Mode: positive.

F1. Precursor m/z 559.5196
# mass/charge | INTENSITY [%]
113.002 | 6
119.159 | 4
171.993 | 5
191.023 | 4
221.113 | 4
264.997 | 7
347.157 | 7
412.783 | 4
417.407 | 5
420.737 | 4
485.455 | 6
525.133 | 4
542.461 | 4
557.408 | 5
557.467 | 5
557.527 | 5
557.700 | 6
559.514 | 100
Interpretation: Best ion formula, uncertain: C34H68N2NaO2+. Another ion of the same compound would help confirm this. Observed at 358 s.

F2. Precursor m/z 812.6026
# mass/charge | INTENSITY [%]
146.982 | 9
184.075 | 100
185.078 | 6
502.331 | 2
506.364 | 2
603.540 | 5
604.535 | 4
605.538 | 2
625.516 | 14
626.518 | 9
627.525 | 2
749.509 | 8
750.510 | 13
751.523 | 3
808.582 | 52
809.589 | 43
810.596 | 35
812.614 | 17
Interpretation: A weak lead: PC 38:4, C46H84NO8P, [M+H]+. The selected precursor is its M+2 isotope peak. Confidence 0.59. Observed at 358 s.

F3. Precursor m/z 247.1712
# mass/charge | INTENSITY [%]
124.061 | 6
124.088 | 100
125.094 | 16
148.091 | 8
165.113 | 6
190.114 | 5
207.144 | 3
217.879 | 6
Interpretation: Best ion formula, uncertain: C16H23O2+. A better scan would help confirm this. Confidence 0.82. Observed at 359 s.

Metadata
Species: Homo sapiens
Acquired on: maXis
Preparation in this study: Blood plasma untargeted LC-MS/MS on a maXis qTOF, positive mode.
Method: LC-MS/MS positive mode maXis
Time: 000 min after dosing
Material: blood plasma
Treatment: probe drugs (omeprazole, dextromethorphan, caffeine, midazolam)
Clinical group: before antibiotics
Dataset: INN - Drug Metabolism Blood
MassIVE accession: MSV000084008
